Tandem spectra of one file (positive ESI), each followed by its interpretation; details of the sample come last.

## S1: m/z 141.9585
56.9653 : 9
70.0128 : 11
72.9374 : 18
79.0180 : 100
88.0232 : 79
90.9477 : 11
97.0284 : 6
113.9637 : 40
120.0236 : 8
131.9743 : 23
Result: Likely inorganic or metal-containing ion. RT 4.6 min.

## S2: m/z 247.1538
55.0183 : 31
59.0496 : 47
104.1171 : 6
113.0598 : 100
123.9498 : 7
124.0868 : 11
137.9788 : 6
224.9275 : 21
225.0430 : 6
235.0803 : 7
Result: Ranked ion formulas (unconfirmed): C12H23O5+ (50% of fragment height). The first would be C12H22O5 as [M+H]+. If C12H23O5+: assigned ions: 113.0598 C6H9O2+, 59.0496 C3H7O+, 55.0183 C3H3O+. RT 4.7 min.

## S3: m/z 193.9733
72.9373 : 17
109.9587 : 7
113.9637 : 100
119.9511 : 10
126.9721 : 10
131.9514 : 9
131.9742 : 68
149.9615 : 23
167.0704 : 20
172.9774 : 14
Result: Likely inorganic or metal-containing ion. RT 4.7 min.

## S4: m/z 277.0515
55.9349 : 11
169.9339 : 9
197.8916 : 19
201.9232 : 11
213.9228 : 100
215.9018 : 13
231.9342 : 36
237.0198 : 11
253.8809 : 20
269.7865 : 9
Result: Likely inorganic or metal-containing ion. RT 4.8 min.

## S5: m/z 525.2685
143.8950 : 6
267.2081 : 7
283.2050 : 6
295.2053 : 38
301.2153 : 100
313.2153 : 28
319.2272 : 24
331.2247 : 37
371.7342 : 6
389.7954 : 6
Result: Best ion formula, uncertain: C27H41O10+. RT 4.8 min.
Candidates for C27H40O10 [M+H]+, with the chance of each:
- CC12CCC(=O)CC1CCC1C2CCC2(C)C1CCC2(O)C(=O)COC1OC(C(=O)O)C(O)C(O)C1O (in silico): 13%
- not listed: 87%
Peaks:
- 319.2272 C20H31O3+
- 313.2153 C21H29O2+
- 301.2153 C20H29O2+
- 295.2053 C21H27O+
- 283.2050 C20H27O+

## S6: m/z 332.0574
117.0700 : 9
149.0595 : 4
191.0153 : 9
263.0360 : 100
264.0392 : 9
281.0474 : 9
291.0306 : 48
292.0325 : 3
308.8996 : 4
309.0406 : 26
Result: Small ions: 117.0700 C9H9+. RT 4.9 min.

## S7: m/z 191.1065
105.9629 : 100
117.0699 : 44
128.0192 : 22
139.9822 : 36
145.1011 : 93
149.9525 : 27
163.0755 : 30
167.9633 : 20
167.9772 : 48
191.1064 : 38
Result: The ion is C12H15O2+. Possibly formed in the source. Some main peaks are unassigned, so the spectrum may be mixed. RT 4.9 min.

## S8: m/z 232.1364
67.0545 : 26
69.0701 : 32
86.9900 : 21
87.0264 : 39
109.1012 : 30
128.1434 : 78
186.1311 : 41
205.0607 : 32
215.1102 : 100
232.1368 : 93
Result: [M+H]+ of C11H21NO2S, probably 2-heptyl-1,3-thiazolidine-4-carboxylic acid, CCCCCCCC1NC(C(=O)O)CS1. Likely class: Carboxylic acids and derivatives. RT 5.0 min.
Candidates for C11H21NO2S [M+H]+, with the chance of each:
- 2-heptyl-1,3-thiazolidine-4-carboxylic acid, CCCCCCCC1NC(C(=O)O)CS1: 70%
- 2-heptan-3-yl-1,3-thiazolidine-4-carboxylic acid, CCCCC(CC)C1NC(C(=O)O)CS1: 3%
- not listed: 27%
Peaks:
- 232.1368 C11H22NO2S+ precursor
- 215.1102 C11H19O2S+ (NH3 lost)
- 186.1311 C10H20NS+ (CH2O2 lost)
- 128.1434 C8H18N+
- 109.1012 C8H13+
- 87.0264 C4H7S+
- 86.9900 C3H3OS+
- 69.0701 C5H9+
- 67.0545 C5H7+

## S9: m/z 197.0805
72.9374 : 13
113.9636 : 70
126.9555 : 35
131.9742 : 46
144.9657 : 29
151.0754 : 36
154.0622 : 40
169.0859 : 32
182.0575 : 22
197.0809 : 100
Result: Best ion formula, uncertain: C10H13O4+. The call may need more than this one scan. Some main peaks are unassigned, so the spectrum may be mixed. RT 5.0 min.

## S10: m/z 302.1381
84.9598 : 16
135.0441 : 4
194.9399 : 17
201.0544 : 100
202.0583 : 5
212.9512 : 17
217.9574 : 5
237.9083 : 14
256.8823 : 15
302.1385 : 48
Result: Best ion formula, uncertain: C17H20NO4+. RT 5.0 min.
Peaks:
- 302.1385 C17H20NO4+ precursor
- 201.0544 C12H9O3+

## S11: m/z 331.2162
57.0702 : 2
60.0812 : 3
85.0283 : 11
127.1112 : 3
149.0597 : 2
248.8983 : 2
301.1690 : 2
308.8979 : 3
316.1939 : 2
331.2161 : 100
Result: Ranked ion formulas (unconfirmed): C15H31N4O2S+ (80% of fragment height). Small ions: 85.0283 C4H5O2+, 60.0812 C3H10N+, 57.0702 C4H9+. Possible markers: 85.0283 (the acylcarnitine marker). RT 5.1 min.

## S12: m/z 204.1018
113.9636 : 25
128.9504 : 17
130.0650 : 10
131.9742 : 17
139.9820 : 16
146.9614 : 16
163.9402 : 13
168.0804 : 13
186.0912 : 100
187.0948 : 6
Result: [M+H]+ of C12H13NO2; best candidate, uncertain: Indole-3-butyric acid, O=C(O)CCCc1c[nH]c2ccccc12. RT 5.1 min.
Candidates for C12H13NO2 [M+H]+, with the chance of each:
- Indole-3-butyric acid, O=C(O)CCCc1c[nH]c2ccccc12: 58%
- not listed: 42%
Peaks:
- 186.0912 C12H12NO+ (H2O lost)
- 168.0804 C12H10N+ (2 H2O lost)
- 130.0650 C9H8N+ (C3H6O2 lost)

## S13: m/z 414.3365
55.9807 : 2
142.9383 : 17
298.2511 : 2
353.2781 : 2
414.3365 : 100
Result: Best ion formula, uncertain: C27H44NO2+. RT 5.3 min.

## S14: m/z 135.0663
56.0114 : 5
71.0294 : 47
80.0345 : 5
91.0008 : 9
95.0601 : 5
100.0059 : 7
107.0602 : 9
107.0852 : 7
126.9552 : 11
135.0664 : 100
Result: Best ion formula, uncertain: C6H7N4+. RT 5.3 min.

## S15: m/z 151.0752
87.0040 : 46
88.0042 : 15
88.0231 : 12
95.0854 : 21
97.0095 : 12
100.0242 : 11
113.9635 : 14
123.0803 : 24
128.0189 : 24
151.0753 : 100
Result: The ion is C9H11O2+. RT 5.3 min.

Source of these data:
Organism or sample type: Homo sapiens
Acquired on: Q Exactive
Extract: 80% ethanol
Material: serum (NIST SRM 1950)
Method: Kinetex 1.7 um C18
Dose: dilution factor 1
Data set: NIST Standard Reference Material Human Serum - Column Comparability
